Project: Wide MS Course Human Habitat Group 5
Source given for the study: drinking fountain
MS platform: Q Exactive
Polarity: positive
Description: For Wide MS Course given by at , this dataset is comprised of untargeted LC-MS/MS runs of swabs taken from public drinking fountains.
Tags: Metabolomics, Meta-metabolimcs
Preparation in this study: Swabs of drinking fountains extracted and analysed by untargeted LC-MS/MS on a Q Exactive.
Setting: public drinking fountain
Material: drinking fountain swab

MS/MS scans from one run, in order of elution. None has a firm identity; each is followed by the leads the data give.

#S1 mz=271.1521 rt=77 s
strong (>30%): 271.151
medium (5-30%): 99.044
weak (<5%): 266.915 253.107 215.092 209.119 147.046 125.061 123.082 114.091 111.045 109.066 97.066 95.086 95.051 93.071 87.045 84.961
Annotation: Reads as inorganic or metal-containing ion. This scan alone may not settle the call. (p = 0.78)

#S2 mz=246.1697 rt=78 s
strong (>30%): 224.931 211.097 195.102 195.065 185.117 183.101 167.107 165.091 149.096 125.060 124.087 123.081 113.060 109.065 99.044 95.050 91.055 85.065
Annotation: Tentative composition C12H24NO4+.

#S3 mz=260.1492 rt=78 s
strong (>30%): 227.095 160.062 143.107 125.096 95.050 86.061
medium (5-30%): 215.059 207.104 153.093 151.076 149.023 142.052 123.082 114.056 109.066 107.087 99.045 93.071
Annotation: The ion is C12H22NO5+. This scan alone may not settle the call.

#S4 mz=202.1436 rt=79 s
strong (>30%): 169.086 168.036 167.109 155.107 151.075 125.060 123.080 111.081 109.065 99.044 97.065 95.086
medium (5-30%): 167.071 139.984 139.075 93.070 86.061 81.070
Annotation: Losses from the precursor: C3H9NO2 to 111.081. C10H20NO3+; most likely C10H16O3 as [M+NH4]+. No structure assigned.

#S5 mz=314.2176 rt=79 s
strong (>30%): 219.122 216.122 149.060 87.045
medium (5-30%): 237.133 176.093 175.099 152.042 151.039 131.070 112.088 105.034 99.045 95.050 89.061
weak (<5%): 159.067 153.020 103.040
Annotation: Fragments with one fitting formula: 87.045 C4H7O2+. Formula: undetermined. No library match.

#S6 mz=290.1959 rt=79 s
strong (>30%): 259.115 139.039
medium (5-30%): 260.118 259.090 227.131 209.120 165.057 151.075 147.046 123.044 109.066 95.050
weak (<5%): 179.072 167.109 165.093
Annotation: Tentative composition C14H28NO5+. This spectrum alone may not be enough to confirm it. Much of the strong signal is not assigned to this ion.

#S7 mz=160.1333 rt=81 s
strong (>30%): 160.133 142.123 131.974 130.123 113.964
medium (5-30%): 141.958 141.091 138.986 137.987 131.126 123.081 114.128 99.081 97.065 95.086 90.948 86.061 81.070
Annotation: Losses from the precursor: H2O to 142.123, CH2O to 130.123, CH2O2 to 114.128. Fragments: 142.123 C8H16NO+, 130.123 C7H16NO+, 114.128 C7H16N+, 99.081 C6H11O+, 97.065 C6H9O+, 95.086 C7H11+. The ion is C8H18NO2+.

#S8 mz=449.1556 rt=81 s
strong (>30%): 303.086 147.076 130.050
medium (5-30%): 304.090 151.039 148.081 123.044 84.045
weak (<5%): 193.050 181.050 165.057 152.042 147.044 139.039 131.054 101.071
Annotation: Main product ions: 303.086 C16H15O6+, 151.039 C8H7O3+, 147.076 C5H11N2O3+, 130.050 C5H8NO3+, 123.044 C7H7O2+, 84.045 C4H6NO+. C21H25N2O9+; most likely C21H24N2O9 as [M+H]+. No structure assigned. (p = 0.88).
Ranked candidates for C21H24N2O9 [M+H]+: 15% NC(=O)CCC(NCc1c(O)cc(O)c2c1OC(c1ccc(O)c(O)c1)C(O)C2)C(=O)O (in silico) | 85% none of these

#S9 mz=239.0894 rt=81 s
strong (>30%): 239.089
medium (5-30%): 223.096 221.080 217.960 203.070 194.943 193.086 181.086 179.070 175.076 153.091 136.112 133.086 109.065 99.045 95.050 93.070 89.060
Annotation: Losses from the precursor: H2O to 221.080. Fragments with one fitting formula: 153.091 C9H13O2+, 133.086 C6H13O3+, 109.065 C7H9O+, 99.045 C5H7O2+, 95.050 C6H7O+, 89.060 C4H9O2+. Tentative formulas, best first: C6H16N4O4P+, score 0.25. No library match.

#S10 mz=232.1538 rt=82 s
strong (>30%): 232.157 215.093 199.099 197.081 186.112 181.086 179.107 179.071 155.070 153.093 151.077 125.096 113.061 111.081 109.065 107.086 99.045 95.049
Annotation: Losses from the precursor: C2H6O to 186.112. Fragments: 186.112 C9H16NO3+, 95.049 C6H7O+. The ion is C11H22NO4+.

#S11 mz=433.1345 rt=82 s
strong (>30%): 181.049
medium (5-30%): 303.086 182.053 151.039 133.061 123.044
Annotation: The ion is C18H25O12+. This scan alone may not settle the call. (p = 0.91)

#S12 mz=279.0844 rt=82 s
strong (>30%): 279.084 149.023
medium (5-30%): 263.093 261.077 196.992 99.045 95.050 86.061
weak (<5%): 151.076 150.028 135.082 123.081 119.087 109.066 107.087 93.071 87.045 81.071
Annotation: Tentative composition C12H16NaO6+. This scan alone may not settle the call. (p = 0.78).
Ranked candidates for C12H16O6 [M+Na]+: 10% Viridicatic acid, CCCCCC(=O)C1=C(O)C(CC(=O)O)OC1=O | 90% none of these

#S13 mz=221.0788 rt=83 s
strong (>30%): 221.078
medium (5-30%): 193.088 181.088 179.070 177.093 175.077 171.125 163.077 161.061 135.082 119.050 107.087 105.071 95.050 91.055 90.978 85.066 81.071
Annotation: Tentative composition C10H14NaO4+. This scan alone may not settle the call.

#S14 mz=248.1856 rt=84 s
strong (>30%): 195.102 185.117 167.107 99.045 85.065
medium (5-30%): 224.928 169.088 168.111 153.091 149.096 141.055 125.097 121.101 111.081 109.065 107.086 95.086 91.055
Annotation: Fragment formulas: 185.117 C10H17O3+, 167.107 C10H15O2+, 99.045 C5H7O2+, 85.065 C5H9O+. C12H26NO4+; most likely C12H22O4 as [M+NH4]+. No structure assigned. (p = 0.83)

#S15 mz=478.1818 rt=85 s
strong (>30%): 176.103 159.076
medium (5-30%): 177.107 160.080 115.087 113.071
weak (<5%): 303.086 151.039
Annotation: Tentative formulas, best first: C22H28N3O9+, score 0.55. The first would be C22H27N3O9 as [M+H]+. Assuming C22H28N3O9+: assigned ions: 176.103 C6H14N3O3+, 159.076 C6H11N2O3+, 151.039 C8H7O3+, 115.087 C5H11N2O+, 113.071 C5H9N2O+. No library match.
